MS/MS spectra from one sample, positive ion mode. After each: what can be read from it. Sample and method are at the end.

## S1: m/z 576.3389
m/z 461.279; 0.10 C24H37N4O5+ / 440.349; 0.06 / 439.302; 0.04 / 433.301; 0.06 / 403.149; 0.04 C20H23N2O7+ / 385.205; 0.05 / 377.216; 0.04 / 365.181; 0.05 C17H25N4O5+ / 332.185; 0.04 / 327.218; 0.16 / 326.205; 0.52 / 325.274; 0.05 C20H37O3+ / 308.146; 0.05 / 302.211; 0.04 C19H28NO2+ / 252.149; 0.14 C16H18N3+ / 251.150; 0.86 / 235.160; 0.04 / 234.125; 0.05 / 230.154; 0.07 C15H20NO+ / 230.093; 0.05 C12H12N3O2+ / 229.156; 0.41 / 224.162; 0.19 / 223.155; 1.00 / 213.115; 0.06 / 212.151; 0.06 C9H18N5O+ / 211.144; 0.71 C11H19N2O2+ / 201.125; 0.04 / 183.149; 0.61 C10H19N2O+ / 179.144; 0.07 C12H19O+ / 178.133; 0.35 C10H16N3+ / 147.076; 0.04 C5H11N2O3+ / 116.068; 0.29 / 111.076; 0.07 / 110.069; 0.25 / 95.055; 0.04 / 87.089; 0.04.
Annotation: Ion formula probably C29H46N5O7+. This ion alone may not settle the call. RT = 2.6 min

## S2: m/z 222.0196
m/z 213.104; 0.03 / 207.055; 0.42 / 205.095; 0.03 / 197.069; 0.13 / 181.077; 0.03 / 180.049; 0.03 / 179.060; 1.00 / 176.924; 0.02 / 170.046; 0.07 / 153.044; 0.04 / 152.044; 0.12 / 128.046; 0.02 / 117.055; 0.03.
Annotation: Reads as metal adduct ion. This scan alone may not settle the call. RT = 3.3 min

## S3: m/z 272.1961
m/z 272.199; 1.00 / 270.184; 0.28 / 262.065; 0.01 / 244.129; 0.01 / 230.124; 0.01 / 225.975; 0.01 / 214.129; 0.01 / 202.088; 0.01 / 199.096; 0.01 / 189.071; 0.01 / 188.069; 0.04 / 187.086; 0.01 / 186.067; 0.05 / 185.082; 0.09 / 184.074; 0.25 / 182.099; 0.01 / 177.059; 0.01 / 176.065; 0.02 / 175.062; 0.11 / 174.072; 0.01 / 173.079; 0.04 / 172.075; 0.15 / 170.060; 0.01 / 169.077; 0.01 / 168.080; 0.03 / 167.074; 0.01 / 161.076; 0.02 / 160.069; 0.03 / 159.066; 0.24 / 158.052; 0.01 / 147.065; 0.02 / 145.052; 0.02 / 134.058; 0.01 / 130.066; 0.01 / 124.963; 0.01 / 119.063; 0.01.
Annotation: Probably not a sample metabolite as such: magnesium adduct ion, MgC13H27N3Na+. This scan alone may not settle the call. RT = 4.5 min

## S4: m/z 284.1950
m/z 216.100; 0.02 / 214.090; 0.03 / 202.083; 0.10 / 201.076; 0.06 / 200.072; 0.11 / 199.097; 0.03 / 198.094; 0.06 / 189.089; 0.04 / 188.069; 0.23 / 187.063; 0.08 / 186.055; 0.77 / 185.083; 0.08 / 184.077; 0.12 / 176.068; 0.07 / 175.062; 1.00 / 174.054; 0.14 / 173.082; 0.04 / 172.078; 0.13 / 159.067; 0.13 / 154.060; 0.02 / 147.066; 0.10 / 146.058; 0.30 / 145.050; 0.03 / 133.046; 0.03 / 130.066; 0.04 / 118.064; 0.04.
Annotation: Probably not a sample metabolite as such: calcium adduct ion, CaC13H30N3O+. RT = 4.6 min

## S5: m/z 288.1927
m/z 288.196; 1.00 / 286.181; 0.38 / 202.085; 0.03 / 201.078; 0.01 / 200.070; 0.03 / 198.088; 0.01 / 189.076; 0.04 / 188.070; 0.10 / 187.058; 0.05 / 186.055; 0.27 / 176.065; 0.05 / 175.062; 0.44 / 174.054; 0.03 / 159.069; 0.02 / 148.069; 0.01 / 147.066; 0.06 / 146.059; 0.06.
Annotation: The ion is C18H26NO2+. RT = 4.8 min

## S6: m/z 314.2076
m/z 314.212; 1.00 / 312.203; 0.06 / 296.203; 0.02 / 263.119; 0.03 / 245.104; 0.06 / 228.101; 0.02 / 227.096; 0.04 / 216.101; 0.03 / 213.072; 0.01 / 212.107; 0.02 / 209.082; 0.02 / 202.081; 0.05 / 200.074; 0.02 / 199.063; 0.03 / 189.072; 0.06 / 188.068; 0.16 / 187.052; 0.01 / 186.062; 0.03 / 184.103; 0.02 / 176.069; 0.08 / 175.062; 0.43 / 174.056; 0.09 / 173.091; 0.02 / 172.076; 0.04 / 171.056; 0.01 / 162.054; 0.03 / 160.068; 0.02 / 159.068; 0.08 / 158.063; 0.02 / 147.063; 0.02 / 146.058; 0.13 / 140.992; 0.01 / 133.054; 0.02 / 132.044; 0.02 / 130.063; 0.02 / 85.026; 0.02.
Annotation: Probably not a sample metabolite as such: magnesium adduct ion, MgC16H33NOCl+. RT = 5.0 min

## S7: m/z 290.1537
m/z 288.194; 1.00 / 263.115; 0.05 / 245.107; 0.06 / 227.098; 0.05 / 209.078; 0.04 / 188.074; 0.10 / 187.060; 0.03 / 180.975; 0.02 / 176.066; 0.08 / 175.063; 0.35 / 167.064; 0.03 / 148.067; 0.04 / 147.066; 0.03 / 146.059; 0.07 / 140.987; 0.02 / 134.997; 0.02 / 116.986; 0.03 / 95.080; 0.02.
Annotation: Probably not a sample metabolite as such: calcium adduct ion, CaC13H29NOCl+. RT = 5.3 min

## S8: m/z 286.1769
m/z 286.178; 1.00 C18H24NO2+ (precursor) / 272.202; 0.08 / 270.186; 0.05 / 242.182; 0.04 / 240.241; 0.05 / 210.091; 0.03 / 202.089; 0.04 / 200.096; 0.03 / 199.096; 0.04 / 198.096; 0.04 / 188.070; 0.30 C11H10NO2+ (loss of C7H14) / 187.058; 0.04 / 186.054; 0.68 C11H8NO2+ / 185.932; 0.02 / 185.079; 0.04 / 183.064; 0.04 / 176.069; 0.04 / 175.064; 0.36 / 174.053; 0.04 C10H8NO2+ / 160.043; 0.04 / 147.063; 0.09 / 146.067; 0.09 / 132.080; 0.07 C9H10N+.
Annotation: C18H24NO2+; most likely C18H23NO2 as [M+H]+. No structure assigned. RT = 6.3 min.
Candidates for C18H23NO2 [M+H]+, with the chance of each: 19% 1-hydroxy-2-(non-1-en-1-yl)quinolin-4-one, CCCCCCCC=Cc1cc(=O)c2ccccc2n1O; 4% 1-hydroxy-2-[(E)-non-2-enyl]quinolin-4-one, CCCCCCC=CCc1cc(=O)c2ccccc2n1O; 77% something else

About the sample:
Sample origin: Pseudomonas aeruginosa
Instrument: microTOF LC
Genotype: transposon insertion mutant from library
Extract: ethyl acetate/methanol
Strain: PA14
Project: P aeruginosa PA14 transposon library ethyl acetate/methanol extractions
Tags: proteomics
